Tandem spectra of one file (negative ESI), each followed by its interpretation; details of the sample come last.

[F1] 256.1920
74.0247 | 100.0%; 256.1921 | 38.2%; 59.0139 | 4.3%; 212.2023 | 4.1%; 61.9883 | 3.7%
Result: A weak lead: FA 12:0 amide of glycine, C14H27NO3, [M-H]-. Energy setting: 27.5.
Peaks:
59.0139 C2H3O2-
74.0247 C2H4NO2-
212.2023 C13H26NO-
256.1921 C14H26NO3- (precursor)

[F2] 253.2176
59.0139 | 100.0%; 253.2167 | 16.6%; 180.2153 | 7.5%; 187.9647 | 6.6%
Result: Likely formula C16H30O2 ([M-H]-, ion C16H29O2-). Energy setting: 27.5.
Ranked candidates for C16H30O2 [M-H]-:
11Z-Tetradecenyl acetate, CCC=CCCCCCCCCCCOC(C)=O 30%
something else 70%
Peaks:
59.0139 C2H3O2-
253.2167 C16H29O2- (precursor)

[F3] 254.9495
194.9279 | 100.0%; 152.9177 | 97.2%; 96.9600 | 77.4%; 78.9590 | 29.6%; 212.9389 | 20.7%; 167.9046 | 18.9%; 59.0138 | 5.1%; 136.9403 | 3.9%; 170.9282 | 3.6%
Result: Reads as inorganic or metal-containing ion. Energy setting: 27.5.

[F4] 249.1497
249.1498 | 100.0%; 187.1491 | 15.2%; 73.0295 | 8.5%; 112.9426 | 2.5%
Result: Likely formula C15H22O3 ([M-H]-, ion C15H21O3-). Energy setting: 27.5.
Ranked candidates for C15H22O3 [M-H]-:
CC1=CCC=C(C)C(O)C2OC(=O)C(C)C2CC1 14%
CC1=C2CCC(C)(O)C2C2OC(=O)C(C)C2CC1 8%
11Beta,13-Dihydroinuviscolide, C=C1CC2OC(=O)C(C)C2CC2C1CCC2(C)O 4%
something else 74%
Peaks:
73.0295 C3H5O2-
187.1491 C14H19-
249.1498 C15H21O3- (precursor)

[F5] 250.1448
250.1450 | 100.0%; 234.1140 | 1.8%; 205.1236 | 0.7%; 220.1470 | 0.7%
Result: Tentatively 2,6-Di-tert-butyl-4-nitrophenol, CC(C)(C)c1cc([N+](=O)[O-])cc(C(C)(C)C)c1O (C14H21NO3, [M-H]-). Energy setting: 27.5.
Ranked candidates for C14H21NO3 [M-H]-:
2,6-Di-tert-butyl-4-nitrophenol, CC(C)(C)c1cc([N+](=O)[O-])cc(C(C)(C)C)c1O 59%
2,4-di-tert-butyl-6-nitrophenol, CC(C)(C)c1cc([N+](=O)[O-])c(O)c(C(C)(C)C)c1 8%
something else 33%
Peaks:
205.1236 C13H17O2-
234.1140 C13H16NO3-
250.1450 C14H20NO3- (precursor)

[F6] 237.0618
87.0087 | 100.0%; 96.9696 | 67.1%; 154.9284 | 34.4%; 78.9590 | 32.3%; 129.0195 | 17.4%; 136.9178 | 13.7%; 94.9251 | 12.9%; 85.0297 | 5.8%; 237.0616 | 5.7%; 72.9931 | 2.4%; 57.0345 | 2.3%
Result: Ion formula probably C8H13O8-. Much of the strong signal is not assigned to this ion. Energy setting: 27.5.

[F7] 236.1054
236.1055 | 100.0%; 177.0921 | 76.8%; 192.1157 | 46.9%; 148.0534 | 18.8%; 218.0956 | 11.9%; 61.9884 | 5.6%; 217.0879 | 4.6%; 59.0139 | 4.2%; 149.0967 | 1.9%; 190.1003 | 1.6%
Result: Neutral losses: H2O to 218.0956, CO2 to 192.1157. Small ions: 59.0139 C2H3O2-. Formula candidates: C9H19NO4P- 0.21. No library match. Energy setting: 27.5.

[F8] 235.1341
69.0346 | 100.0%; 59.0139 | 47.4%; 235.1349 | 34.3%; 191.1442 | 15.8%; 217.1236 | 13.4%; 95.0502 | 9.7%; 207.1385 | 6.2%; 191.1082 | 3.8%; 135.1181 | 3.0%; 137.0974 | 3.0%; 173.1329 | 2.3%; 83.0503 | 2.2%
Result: A weak lead: FA 14:4;O, C14H20O3, [M-H]-. Energy setting: 27.5.
Peaks:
59.0139 C2H3O2-
69.0346 C4H5O-
95.0502 C6H7O-
191.1442 C13H19O-
207.1385 C13H19O2-
217.1236 C14H17O2-
235.1349 C14H19O3- (precursor)

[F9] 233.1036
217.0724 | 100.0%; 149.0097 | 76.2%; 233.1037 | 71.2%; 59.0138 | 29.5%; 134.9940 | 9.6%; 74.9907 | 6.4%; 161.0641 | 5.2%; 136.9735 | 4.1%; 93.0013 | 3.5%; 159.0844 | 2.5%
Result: Small ions: 59.0138 C2H3O2-. Formula candidates: C11H21OS2- 0.26. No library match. Energy setting: 27.5.

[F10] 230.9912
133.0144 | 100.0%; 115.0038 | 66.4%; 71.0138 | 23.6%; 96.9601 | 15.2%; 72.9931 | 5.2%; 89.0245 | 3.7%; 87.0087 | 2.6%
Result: Likely formula C4H9O9P ([M-H]-, ion C4H8O9P-). Energy setting: 27.5.
Peaks:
71.0138 C3H3O2-
72.9931 C2HO3-
115.0038 C4H3O4-
133.0144 C4H5O5-

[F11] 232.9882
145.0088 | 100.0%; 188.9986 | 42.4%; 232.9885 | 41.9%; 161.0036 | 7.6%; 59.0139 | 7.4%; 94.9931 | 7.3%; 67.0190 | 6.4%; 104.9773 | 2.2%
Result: Neutral losses: CO2 to 188.9986. Small ions: 67.0190 C4H3O-, 59.0139 C2H3O2-. No formula scored well. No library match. Energy setting: 27.5.

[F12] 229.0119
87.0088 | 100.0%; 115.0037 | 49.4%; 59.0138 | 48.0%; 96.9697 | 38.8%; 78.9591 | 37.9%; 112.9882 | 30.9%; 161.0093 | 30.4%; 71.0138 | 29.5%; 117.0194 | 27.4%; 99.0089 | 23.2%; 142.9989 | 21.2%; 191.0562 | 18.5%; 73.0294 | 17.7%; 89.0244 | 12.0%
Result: Ion formula probably C5H10O8P-. The call may need more than this one scan. Energy setting: 27.5.
Ranked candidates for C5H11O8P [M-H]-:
Ribose-5-phosphate, O=CC(O)C(O)C(O)COP(=O)(O)O 19%
Ribose 5-phosphate, O=P(O)(O)OCC1OC(O)C(O)C1O 7%
ribose 1-phosphate, O=P(O)(O)OC1OC(CO)C(O)C1O 5%
beta-Arabinose 1-phosphate, O=P(O)(O)OC1OCC(O)C(O)C1O 3%
something else 66%
Peaks:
59.0138 C2H3O2-
71.0138 C3H3O2-
73.0294 C3H5O2-
78.9591 O3P-
87.0088 C3H3O3-
89.0244 C3H5O3-
96.9697 H2O4P-
99.0089 C4H3O3-
112.9882 C4HO4-
115.0037 C4H3O4-
117.0194 C4H5O4-
142.9989 C5H3O5-

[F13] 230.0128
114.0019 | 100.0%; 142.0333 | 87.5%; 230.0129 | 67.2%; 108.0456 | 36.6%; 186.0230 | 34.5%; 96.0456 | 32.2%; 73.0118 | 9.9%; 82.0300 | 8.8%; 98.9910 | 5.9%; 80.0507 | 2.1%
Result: Tentatively O=C(O)C1CSC2(C(=O)O)CCC(=O)N12 (C8H9NO5S, [M-H]-). Energy setting: 27.5.
Ranked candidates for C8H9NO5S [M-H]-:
O=C(O)C1CSC2(C(=O)O)CCC(=O)N12 54%
something else 46%
Peaks:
73.0118 C3H5S-
82.0300 C4H4NO-
96.0456 C5H6NO-
98.9910 C4H3OS-
108.0456 C6H6NO-
114.0019 C4H4NOS-
142.0333 C6H8NOS-
186.0230 C7H8NO3S-
230.0129 C8H8NO5S- (precursor)

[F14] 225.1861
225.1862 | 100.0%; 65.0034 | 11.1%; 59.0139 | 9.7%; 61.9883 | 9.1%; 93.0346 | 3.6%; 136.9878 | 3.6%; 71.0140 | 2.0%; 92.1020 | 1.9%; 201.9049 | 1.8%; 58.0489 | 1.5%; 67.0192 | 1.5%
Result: Ion formula probably C14H25O2-. Energy setting: 27.5.
Peaks:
59.0139 C2H3O2-
65.0034 C4HO-
67.0192 C4H3O-
71.0140 C3H3O2-
93.0346 C6H5O-
225.1862 C14H25O2- (precursor)

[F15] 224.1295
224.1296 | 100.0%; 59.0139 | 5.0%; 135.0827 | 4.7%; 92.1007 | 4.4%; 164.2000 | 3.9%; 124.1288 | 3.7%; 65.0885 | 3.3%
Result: Ion formula probably C12H18NO3-. Energy setting: 27.5.

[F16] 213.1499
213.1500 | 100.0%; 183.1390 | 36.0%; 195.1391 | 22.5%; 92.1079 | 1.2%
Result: Likely formula C12H22O3 ([M-H]-, ion C12H21O3-). Energy setting: 27.5.
Peaks:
183.1390 C11H19O2-
195.1391 C12H19O2-
213.1500 C12H21O3- (precursor)

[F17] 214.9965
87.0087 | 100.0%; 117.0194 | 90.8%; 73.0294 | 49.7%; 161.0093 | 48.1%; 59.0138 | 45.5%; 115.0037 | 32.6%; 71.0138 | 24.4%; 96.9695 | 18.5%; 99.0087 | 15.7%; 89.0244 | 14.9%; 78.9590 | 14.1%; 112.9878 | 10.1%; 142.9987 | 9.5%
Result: Neutral losses: H3PO4 to 117.0194. Formula candidates: C4H8O8P- 0.63; C5H8ClO7- 0.18. The first would be C4H9O8P as [M-H]-. Under C4H8O8P-: peaks explained: 117.0194 C4H5O4-, 115.0037 C4H3O4-, 112.9878 C4HO4-, 99.0087 C4H3O3-, 96.9695 H2O4P-, 89.0244 C3H5O3-, 87.0087 C3H3O3-, 78.9590 O3P-, 73.0294 C3H5O2-, 71.0138 C3H3O2-, 59.0138 C2H3O2-. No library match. Energy setting: 27.5.

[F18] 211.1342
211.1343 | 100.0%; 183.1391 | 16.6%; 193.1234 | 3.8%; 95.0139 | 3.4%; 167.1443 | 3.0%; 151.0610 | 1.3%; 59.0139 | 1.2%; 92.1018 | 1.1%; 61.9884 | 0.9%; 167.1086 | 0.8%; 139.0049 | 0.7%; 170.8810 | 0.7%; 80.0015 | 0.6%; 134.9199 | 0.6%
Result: Probably FA 12:2;O, C12H20O3, as [M-H]-. Energy setting: 27.5.
Peaks:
59.0139 C2H3O2-
95.0139 C5H3O2-
167.1086 C10H15O2-
167.1443 C11H19O-
183.1391 C11H19O2-
193.1234 C12H17O2-
211.1343 C12H19O3- (precursor)

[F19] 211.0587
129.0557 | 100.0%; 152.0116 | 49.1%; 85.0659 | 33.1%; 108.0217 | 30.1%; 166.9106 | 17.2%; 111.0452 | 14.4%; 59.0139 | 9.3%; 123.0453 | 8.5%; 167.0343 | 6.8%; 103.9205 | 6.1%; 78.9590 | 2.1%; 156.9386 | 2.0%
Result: Small ions: 129.0557 C6H9O3-, 111.0452 C6H7O2-, 85.0659 C5H9O-, 59.0139 C2H3O2-. No formula scored well. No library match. Energy setting: 27.5.

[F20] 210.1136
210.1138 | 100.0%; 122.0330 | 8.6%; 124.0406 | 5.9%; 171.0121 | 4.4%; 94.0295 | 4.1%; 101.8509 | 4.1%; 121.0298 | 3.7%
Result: Likely formula C11H17NO3 ([M-H]-, ion C11H16NO3-). Energy setting: 27.5.

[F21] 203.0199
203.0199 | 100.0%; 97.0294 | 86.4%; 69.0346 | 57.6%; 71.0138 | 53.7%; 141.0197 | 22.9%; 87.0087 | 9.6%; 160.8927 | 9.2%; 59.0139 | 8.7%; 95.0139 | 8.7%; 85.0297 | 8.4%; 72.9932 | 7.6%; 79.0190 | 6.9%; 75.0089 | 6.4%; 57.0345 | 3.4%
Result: Tentatively Daucic acid, O=C(O)C1=CC(O)C(O)C(C(=O)O)O1 (C7H8O7, [M-H]-). Energy setting: 27.5.
Ranked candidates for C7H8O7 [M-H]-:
Daucic acid, O=C(O)C1=CC(O)C(O)C(C(=O)O)O1 62%
O=C(O)CC(O)C1OC(=O)C(O)=C1O 4%
something else 34%
Peaks:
59.0139 C2H3O2-
69.0346 C4H5O-
71.0138 C3H3O2-
72.9932 C2HO3-
75.0089 C2H3O3-
79.0190 C5H3O-
85.0297 C4H5O2-
87.0087 C3H3O3-
95.0139 C5H3O2-
97.0294 C5H5O2-
141.0197 C6H5O4-
203.0199 C7H7O7- (precursor)

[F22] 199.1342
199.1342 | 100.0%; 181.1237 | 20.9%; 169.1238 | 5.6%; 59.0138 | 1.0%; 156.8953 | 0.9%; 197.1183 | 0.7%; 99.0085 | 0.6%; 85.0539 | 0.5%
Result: A weak lead: FA 11:1;O, C11H20O3, [M-H]-. Energy setting: 27.5.
Peaks:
59.0138 C2H3O2-
169.1238 C10H17O2-
181.1237 C11H17O2-
199.1342 C11H19O3- (precursor)

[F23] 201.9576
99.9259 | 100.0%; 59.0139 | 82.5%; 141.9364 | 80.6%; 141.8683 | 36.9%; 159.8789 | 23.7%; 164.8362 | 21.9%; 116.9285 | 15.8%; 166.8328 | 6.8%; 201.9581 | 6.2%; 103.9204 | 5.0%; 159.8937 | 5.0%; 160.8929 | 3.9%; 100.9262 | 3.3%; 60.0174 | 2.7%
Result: Reads as inorganic or metal-containing ion. Energy setting: 27.5.

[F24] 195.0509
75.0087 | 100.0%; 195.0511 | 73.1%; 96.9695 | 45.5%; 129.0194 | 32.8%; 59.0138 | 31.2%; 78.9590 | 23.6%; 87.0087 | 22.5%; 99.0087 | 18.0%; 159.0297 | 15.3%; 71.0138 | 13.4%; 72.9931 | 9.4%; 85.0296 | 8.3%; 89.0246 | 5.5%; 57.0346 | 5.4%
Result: [M-H]- of C6H12O7; probably Gluconic acid, O=C(O)C(O)C(O)C(O)C(O)CO or a near isomer. Likely class: Organooxygen compounds. Energy setting: 27.5.
Ranked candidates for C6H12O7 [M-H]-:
Gluconic acid, O=C(O)C(O)C(O)C(O)C(O)CO 89%
something else 11%
Peaks:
57.0346 C3H5O-
59.0138 C2H3O2-
71.0138 C3H3O2-
72.9931 C2HO3-
75.0087 C2H3O3-
85.0296 C4H5O2-
87.0087 C3H3O3-
89.0246 C3H5O3-
99.0087 C4H3O3-
129.0194 C5H5O4-
159.0297 C6H7O5-
195.0511 C6H11O7- (precursor)

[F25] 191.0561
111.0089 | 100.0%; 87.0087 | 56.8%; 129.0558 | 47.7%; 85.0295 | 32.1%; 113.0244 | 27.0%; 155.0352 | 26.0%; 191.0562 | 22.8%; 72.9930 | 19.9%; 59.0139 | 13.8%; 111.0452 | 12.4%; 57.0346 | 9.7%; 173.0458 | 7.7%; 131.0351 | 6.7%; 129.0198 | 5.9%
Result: Likely Quinic acid, O=C(O)C1(O)CC(O)C(O)C(O)C1 (C7H12O6, [M-H]-). Energy setting: 27.5.
Ranked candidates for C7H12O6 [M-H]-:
Quinic acid, O=C(O)C1(O)CC(O)C(O)C(O)C1 74%
something else 26%
Peaks:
57.0346 C3H5O-
59.0139 C2H3O2- acetate or sugar cross-ring ion
72.9930 C2HO3-
85.0295 C4H5O2-
87.0087 C3H3O3-
111.0089 C5H3O3-
111.0452 C6H7O2-
113.0244 C5H5O3-
129.0198 C5H5O4-
129.0558 C6H9O3-
131.0351 C5H7O4-
155.0352 C7H7O4-
173.0458 C7H9O5-
191.0562 C7H11O6- (precursor)

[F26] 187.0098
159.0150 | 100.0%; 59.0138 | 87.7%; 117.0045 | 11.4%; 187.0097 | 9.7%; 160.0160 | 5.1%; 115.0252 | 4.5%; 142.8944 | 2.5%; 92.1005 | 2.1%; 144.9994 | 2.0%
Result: Neutral losses: CO to 159.0150. No formula scored well. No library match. Energy setting: 27.5.

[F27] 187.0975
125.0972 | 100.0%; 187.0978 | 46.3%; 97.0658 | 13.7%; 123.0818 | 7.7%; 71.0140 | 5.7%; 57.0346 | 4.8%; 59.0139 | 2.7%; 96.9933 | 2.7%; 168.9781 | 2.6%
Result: Likely Azelaic acid, O=C(O)CCCCCCCC(=O)O (C9H16O4, [M-H]-). Energy setting: 27.5.
Ranked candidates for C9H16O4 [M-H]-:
Azelaic acid, O=C(O)CCCCCCCC(=O)O 90%
something else 10%
Peaks:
57.0346 C3H5O-
71.0140 C3H3O2-
97.0658 C6H9O-
123.0818 C8H11O-
125.0972 C8H13O-
187.0978 C9H15O4- (precursor)

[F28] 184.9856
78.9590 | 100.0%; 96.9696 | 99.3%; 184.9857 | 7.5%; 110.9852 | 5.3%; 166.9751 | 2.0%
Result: Tentatively 3-phosphoglyceric acid, O=C(O)C(O)COP(=O)(O)O (C3H7O7P, [M-H]-). Energy setting: 27.5.
Ranked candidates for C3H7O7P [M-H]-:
3-phosphoglyceric acid, O=C(O)C(O)COP(=O)(O)O 59%
2-phosphoglyceric acid, O=C(O)C(CO)OP(=O)(O)O 22%
phosphono 2,3-dihydroxypropanoate, O=C(OP(=O)(O)O)C(O)CO 3%
something else 16%
Peaks:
78.9590 O3P-
96.9696 H2O4P-
110.9852 CH4O4P-
184.9857 C3H6O7P- (precursor)

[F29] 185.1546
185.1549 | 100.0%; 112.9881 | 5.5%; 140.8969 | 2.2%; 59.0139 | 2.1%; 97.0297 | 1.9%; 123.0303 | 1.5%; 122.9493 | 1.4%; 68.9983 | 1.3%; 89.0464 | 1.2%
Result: Likely formula C11H22O2 ([M-H]-, ion C11H21O2-). Energy setting: 27.5.

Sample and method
Study organism: Alsophila spinulosa
Instrument: Q Exactive
Data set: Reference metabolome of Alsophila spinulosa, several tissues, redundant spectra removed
